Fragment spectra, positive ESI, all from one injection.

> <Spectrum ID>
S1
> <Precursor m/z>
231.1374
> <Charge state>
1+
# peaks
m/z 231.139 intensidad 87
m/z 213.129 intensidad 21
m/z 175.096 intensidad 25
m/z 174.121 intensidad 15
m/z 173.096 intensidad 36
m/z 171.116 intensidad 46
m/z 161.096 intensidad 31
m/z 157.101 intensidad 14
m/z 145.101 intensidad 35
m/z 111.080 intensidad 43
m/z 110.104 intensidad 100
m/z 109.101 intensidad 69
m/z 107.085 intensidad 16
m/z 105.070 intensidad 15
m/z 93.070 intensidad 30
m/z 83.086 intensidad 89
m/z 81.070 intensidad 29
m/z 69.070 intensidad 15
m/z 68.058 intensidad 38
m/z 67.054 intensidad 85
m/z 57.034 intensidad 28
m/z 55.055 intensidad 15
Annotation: The ion is C15H19O2+. Confidence 0.99. Retention time: 4.6 min.
Peaks: 55.055: C4H7+ (loss of C11H12O2); 57.034: C3H5O+ (loss of C12H14O); 67.054: C5H7+ (loss of C10H12O2); 69.070: C5H9+ (loss of C10H10O2); 81.070: C6H9+ (loss of C9H10O2); 83.086: C6H11+ (loss of C9H8O2); 93.070: C7H9+ (loss of C8H10O2); 105.070: C8H9+ (loss of C7H10O2); 107.085: C8H11+ (loss of C7H8O2); 109.101: C8H13+ (loss of C7H6O2); 111.080: C7H11O+ (loss of C8H8O); 145.101: C11H13+ (loss of C4H6O2); 157.101: C12H13+ (loss of C3H6O2); 161.096: C11H13O+ (loss of C4H6O); 171.116: C13H15+ (loss of C2H4O2); 173.096: C12H13O+ (loss of C3H6O); 231.139: C15H19O2+ precursor

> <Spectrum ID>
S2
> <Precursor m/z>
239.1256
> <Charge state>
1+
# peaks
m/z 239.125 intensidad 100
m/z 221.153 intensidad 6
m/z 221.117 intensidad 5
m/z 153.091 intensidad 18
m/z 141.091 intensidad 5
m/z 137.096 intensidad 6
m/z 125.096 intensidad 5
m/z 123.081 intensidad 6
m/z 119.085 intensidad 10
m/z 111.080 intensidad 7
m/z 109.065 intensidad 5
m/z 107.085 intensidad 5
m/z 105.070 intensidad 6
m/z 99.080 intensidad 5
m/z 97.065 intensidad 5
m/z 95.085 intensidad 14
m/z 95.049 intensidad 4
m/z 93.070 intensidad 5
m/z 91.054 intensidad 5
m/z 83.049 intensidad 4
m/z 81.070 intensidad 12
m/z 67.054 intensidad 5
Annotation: Best ion formula, uncertain: C11H20NaO4+. This spectrum alone may not be enough to confirm it. Confidence 0.64. Retention time: 4.6 min.
Peaks: 67.054: C5H7+ (loss of C6H13NaO4); 81.070: C6H9+ (loss of C5H11NaO4); 83.049: C5H7O+ (loss of C6H13NaO3); 91.054: C7H7+ (loss of C4H13NaO4); 93.070: C7H9+ (loss of C4H11NaO4); 95.049: C6H7O+ (loss of C5H13NaO3); 95.085: C7H11+ (loss of C4H9NaO4); 97.065: C6H9O+ (loss of C5H11NaO3); 99.080: C6H11O+ (loss of C5H9NaO3); 105.070: C8H9+ (loss of C3H11NaO4); 107.085: C8H11+ (loss of C3H9NaO4); 109.065: C7H9O+ (loss of C4H11NaO3); 111.080: C7H11O+ (loss of C4H9NaO3); 119.085: C9H11+ (loss of C2H9NaO4); 123.081: C8H11O+ (loss of C3H9NaO3); 125.096: C8H13O+ (loss of C3H7NaO3); 137.096: C9H13O+ (loss of C2H7NaO3); 141.091: C8H13O2+ (loss of C3H7NaO2); 153.091: C9H13O2+ (loss of C2H7NaO2); 239.125: C11H20NaO4+ precursor

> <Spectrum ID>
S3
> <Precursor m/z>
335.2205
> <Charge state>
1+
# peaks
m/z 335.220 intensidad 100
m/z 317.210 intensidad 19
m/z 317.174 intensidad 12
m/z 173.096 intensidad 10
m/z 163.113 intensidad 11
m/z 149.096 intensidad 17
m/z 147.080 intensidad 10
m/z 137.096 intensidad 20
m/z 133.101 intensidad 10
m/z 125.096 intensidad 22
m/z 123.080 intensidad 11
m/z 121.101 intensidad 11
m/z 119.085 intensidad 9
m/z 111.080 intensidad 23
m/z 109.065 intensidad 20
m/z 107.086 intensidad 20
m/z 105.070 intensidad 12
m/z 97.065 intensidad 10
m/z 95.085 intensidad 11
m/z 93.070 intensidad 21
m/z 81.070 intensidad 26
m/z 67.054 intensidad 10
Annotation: Best ion formula, uncertain: C18H32NaO4+. Confidence 0.56. Retention time: 5.0 min.
Peaks: 67.054: C5H7+; 81.070: C6H9+; 93.070: C7H9+; 95.085: C7H11+; 97.065: C6H9O+; 105.070: C8H9+; 107.086: C8H11+; 109.065: C7H9O+; 111.080: C7H11O+; 119.085: C9H11+; 121.101: C9H13+; 123.080: C8H11O+; 125.096: C8H13O+; 133.101: C10H13+; 137.096: C9H13O+ (loss of C9H19NaO3); 147.080: C10H11O+ (loss of C8H21NaO3); 149.096: C10H13O+ (loss of C8H19NaO3); 163.113: C11H15O+ (loss of C7H17NaO3); 173.096: C12H13O+ (loss of C6H19NaO3); 335.220: C18H32NaO4+ precursor

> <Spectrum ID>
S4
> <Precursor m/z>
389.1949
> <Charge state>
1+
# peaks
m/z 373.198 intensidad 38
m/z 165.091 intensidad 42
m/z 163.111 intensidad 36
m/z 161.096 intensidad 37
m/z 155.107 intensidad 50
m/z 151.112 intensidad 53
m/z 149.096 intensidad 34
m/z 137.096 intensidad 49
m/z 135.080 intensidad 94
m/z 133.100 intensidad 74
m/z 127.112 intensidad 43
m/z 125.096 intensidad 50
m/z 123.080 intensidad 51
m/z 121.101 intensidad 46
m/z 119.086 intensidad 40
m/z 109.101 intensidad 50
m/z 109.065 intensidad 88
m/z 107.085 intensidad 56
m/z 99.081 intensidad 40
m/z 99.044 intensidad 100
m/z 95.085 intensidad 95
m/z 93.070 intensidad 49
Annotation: Best ion formula, uncertain: C22H29O6+. Confidence 0.71. Retention time: 4.8 min.
Peaks: 93.070: C7H9+; 95.085: C7H11+; 99.044: C5H7O2+; 99.081: C6H11O+; 107.085: C8H11+; 109.065: C7H9O+; 109.101: C8H13+; 119.086: C9H11+; 121.101: C9H13+; 123.080: C8H11O+; 125.096: C8H13O+; 127.112: C8H15O+; 133.100: C10H13+; 135.080: C9H11O+; 137.096: C9H13O+; 149.096: C10H13O+; 151.112: C10H15O+; 155.107: C9H15O2+; 161.096: C11H13O+; 163.111: C11H15O+; 165.091: C10H13O2+

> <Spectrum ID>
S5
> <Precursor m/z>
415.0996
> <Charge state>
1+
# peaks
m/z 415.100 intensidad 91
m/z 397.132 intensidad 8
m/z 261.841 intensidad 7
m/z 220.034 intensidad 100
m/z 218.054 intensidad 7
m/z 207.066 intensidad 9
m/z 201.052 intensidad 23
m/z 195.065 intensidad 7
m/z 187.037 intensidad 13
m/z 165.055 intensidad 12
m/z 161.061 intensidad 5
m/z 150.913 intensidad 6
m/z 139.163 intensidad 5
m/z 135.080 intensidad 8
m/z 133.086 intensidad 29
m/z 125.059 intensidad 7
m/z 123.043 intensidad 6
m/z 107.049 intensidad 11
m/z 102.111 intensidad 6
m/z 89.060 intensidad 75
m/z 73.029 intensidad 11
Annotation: Best ion formula, uncertain: C19H20NaO9+. Confidence 0.64. Retention time: 3.3 min.
Peaks: 73.029: C3H5O2+; 89.060: C4H9O2+; 107.049: C7H7O+; 123.043: C5H8NaO2+; 125.059: C7H9O2+; 133.086: C6H13O3+; 135.080: C9H11O+; 165.055: C9H9O3+; 187.037: C9H8NaO3+; 195.065: C10H11O4+; 201.052: C10H10NaO3+; 220.034: C9H9NaO5+•; 415.100: C19H20NaO9+ precursor

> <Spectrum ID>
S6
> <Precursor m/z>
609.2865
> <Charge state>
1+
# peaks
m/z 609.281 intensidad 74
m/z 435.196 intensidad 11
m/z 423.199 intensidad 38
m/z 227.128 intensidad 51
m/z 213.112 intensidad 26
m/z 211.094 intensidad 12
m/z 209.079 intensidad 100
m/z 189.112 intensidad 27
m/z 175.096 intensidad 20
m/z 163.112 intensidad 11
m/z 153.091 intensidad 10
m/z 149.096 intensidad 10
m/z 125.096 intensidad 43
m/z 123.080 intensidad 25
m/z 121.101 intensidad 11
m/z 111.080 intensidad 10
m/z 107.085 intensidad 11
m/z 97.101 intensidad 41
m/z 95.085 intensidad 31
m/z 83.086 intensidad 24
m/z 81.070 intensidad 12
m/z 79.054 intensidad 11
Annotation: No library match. Candidate ion formulas, none certain: C29H46NaO12+, score 0.11. Fragments with one fitting formula: 163.112 C11H15O+, 149.096 C10H13O+, 125.096 C8H13O+, 123.080 C8H11O+, 121.101 C9H13+, 111.080 C7H11O+, 107.085 C8H11+, 97.101 C7H13+, 95.085 C7H11+, 83.086 C6H11+, 81.070 C6H9+, 79.054 C6H7+. Retention time: 5.2 min.

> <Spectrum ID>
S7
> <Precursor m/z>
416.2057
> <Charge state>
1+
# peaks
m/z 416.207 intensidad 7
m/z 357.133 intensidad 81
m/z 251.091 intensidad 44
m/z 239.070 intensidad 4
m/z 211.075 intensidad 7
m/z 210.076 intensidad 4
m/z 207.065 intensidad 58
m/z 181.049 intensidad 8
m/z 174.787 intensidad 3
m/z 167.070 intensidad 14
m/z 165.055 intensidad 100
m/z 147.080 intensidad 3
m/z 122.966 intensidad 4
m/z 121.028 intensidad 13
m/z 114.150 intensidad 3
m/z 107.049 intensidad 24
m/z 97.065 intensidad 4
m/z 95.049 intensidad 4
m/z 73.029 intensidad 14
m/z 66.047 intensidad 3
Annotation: Best ion formula, uncertain: C23H30NO6+. Confidence 0.55. Retention time: 3.3 min.
Peaks: 73.029: C3H5O2+; 95.049: C6H7O+; 97.065: C6H9O+; 107.049: C7H7O+; 121.028: C7H5O2+; 165.055: C9H9O3+; 167.070: C9H11O3+; 181.049: C9H9O4+; 207.065: C11H11O4+; 211.075: C14H11O2+; 239.070: C15H11O3+ (loss of C8H19NO3); 251.091: C13H15O5+ (loss of C10H15NO); 357.133: C20H21O6+ (loss of C3H9N); 416.207: C23H30NO6+ precursor

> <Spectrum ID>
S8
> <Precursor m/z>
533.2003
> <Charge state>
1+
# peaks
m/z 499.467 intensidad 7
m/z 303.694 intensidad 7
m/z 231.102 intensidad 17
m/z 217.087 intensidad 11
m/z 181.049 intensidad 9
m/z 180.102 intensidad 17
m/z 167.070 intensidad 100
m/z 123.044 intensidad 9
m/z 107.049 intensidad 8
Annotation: Best ion formula, uncertain: C27H33O11+. Confidence 0.63. Retention time: 3.4 min.
Peaks: 107.049: C7H7O+; 123.044: C7H7O2+; 167.070: C9H11O3+; 181.049: C9H9O4+; 217.087: C13H13O3+; 231.102: C14H15O3+

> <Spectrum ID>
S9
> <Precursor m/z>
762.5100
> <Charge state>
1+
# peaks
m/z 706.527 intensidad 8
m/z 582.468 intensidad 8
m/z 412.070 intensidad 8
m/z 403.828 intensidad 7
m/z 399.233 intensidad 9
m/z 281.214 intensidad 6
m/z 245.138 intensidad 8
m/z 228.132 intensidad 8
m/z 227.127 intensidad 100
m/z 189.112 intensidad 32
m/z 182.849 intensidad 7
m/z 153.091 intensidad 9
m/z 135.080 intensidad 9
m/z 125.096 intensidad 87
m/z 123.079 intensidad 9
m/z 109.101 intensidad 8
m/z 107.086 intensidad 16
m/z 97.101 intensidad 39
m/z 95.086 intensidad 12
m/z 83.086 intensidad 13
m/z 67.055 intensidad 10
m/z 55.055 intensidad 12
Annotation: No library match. Formula: undetermined. Fragments with one fitting formula: 135.080 C9H11O+, 125.096 C8H13O+, 109.101 C8H13+, 107.086 C8H11+, 97.101 C7H13+, 95.086 C7H11+, 83.086 C6H11+, 67.055 C5H7+, 55.055 C4H7+. Retention time: 6.0 min.

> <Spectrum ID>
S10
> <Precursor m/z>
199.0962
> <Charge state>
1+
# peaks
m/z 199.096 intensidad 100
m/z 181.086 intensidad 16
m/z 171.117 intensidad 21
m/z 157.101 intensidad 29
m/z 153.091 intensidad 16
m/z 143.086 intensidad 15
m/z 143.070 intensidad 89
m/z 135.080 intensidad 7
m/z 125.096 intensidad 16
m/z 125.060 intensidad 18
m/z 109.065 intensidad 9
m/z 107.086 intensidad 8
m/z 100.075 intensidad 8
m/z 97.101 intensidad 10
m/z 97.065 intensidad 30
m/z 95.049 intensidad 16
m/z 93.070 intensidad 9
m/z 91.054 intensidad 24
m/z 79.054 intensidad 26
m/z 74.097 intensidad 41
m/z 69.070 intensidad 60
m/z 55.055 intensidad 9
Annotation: Likely formula C10H14O4 ([M+H]+, ion C10H15O4+). Confidence 0.84. Retention time: 4.1 min.
Possible structures for C10H14O4 [M+H]+ (probability): C#CCOC(=O)CCCCCC(=O)O (in silico) 0.19; something else 0.81
Peaks: 55.055: C4H7+ (loss of C6H8O4); 69.070: C5H9+ (loss of C5H6O4); 79.054: C6H7+ (loss of C4H8O4); 91.054: C7H7+ (loss of C3H8O4); 93.070: C7H9+ (loss of C3H6O4); 95.049: C6H7O+ (loss of C4H8O3); 97.065: C6H9O+ (loss of C4H6O3); 97.101: C7H13+ (loss of C3H2O4); 107.086: C8H11+ (loss of C2H4O4); 109.065: C7H9O+ (loss of C3H6O3); 125.060: C7H9O2+ (loss of C3H6O2); 125.096: C8H13O+ (loss of C2H2O3); 135.080: C9H11O+ (loss of CH2O2 + H2O); 143.070: C7H11O3+ (loss of C3H4O); 153.091: C9H13O2+ (loss of CH2O2); 181.086: C10H13O3+ (loss of H2O); 199.096: C10H15O4+ precursor

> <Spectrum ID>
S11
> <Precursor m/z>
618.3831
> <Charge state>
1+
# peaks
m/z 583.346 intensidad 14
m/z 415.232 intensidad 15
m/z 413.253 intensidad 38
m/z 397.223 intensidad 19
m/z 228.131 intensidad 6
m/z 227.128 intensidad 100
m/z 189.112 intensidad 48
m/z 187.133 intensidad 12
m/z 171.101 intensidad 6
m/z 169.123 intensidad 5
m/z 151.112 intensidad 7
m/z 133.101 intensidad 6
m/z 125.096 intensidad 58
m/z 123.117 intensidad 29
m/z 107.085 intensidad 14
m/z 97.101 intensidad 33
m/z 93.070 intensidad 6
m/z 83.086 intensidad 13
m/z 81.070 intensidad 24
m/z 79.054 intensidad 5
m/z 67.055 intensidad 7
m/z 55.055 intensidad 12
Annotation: Best ion formula, uncertain: C31H56NO11+. Retention time: 6.0 min.
Peaks: 55.055: C4H7+; 67.055: C5H7+; 79.054: C6H7+; 81.070: C6H9+; 83.086: C6H11+; 93.070: C7H9+; 97.101: C7H13+; 107.085: C8H11+; 123.117: C9H15+; 125.096: C8H13O+; 133.101: C10H13+; 151.112: C10H15O+; 169.123: C10H17O2+; 171.101: C9H15O3+; 187.133: C10H19O3+; 189.112: C9H17O4+; 227.128: C12H19O4+; 397.223: C21H33O7+; 413.253: C22H37O7+; 415.232: C21H35O8+; 583.346: C31H51O10+ (loss of H2O + NH3)

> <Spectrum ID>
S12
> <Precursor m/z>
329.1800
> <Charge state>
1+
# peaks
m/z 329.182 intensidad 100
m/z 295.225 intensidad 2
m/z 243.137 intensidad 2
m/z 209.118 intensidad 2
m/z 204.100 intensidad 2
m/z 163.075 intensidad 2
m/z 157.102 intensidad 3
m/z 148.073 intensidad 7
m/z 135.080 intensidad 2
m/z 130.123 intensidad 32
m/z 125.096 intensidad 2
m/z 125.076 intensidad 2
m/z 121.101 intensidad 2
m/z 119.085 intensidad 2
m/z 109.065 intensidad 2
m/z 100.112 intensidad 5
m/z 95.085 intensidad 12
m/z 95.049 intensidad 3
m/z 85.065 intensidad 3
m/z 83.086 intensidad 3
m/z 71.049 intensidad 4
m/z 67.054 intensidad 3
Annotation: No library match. Formula: undetermined. Fragments with one fitting formula: 157.102 C12H13+, 130.123 C7H16NO+, 125.096 C8H13O+, 121.101 C9H13+, 119.085 C9H11+, 109.065 C7H9O+, 100.112 C6H14N+, 95.085 C7H11+, 95.049 C6H7O+, 85.065 C5H9O+, 83.086 C6H11+, 71.049 C4H7O+, 67.054 C5H7+. Retention time: 4.1 min.

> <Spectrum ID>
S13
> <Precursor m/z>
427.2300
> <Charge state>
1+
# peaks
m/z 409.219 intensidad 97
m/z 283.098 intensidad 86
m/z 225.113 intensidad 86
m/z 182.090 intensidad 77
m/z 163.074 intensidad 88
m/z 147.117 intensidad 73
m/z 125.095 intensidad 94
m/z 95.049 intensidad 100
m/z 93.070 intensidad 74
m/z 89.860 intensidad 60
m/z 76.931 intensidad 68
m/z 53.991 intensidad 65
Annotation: Best ion formula, uncertain: C20H36NaO8+. This ion alone may not settle the call. Confidence 0.54. Retention time: 3.3 min.
Peaks: 93.070: C7H9+; 95.049: C6H7O+; 125.095: C8H13O+; 147.117: C11H15+; 163.074: C8H12NaO2+; 225.113: C12H17O4+; 409.219: C20H34NaO7+ (loss of H2O)

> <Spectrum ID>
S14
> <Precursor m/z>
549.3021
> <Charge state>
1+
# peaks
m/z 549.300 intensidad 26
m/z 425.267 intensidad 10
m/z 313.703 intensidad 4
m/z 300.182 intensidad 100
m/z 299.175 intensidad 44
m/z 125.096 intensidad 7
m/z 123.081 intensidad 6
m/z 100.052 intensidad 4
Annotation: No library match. Candidate ion formulas, none certain: C26H49N2O6S2+, score 0.17. Fragments with one fitting formula: 125.096 C8H13O+, 123.081 C8H11O+. Retention time: 4.3 min.

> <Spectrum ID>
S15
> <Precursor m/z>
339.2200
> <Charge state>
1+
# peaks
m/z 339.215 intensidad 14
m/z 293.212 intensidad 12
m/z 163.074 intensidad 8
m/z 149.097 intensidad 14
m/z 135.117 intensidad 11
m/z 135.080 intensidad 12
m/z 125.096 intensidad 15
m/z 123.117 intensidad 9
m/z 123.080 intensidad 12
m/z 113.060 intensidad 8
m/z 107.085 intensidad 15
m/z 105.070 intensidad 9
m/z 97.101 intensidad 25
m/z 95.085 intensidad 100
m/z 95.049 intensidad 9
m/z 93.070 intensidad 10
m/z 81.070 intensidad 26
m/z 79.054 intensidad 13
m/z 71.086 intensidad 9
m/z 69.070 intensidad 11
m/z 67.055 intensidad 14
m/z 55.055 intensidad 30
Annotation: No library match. Formula: undetermined. Fragments with one fitting formula: 135.117 C10H15+, 135.080 C9H11O+, 125.096 C8H13O+, 123.117 C9H15+, 123.080 C8H11O+, 107.085 C8H11+, 105.070 C8H9+, 97.101 C7H13+, 95.085 C7H11+, 95.049 C6H7O+, 93.070 C7H9+, 81.070 C6H9+, 79.054 C6H7+, 71.086 C5H11+, 69.070 C5H9+, 67.055 C5H7+, 55.055 C4H7+. Retention time: 5.5 min.

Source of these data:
Source: Homo sapiens
Mass spectrometer: Q Exactive
Material: stool
Extract: ethanol-water (9:1)
Method: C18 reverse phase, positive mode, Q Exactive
Treatment: sleep restriction/sleep loss
Time: visit 2
Study: ONR Primary - Stool
Repository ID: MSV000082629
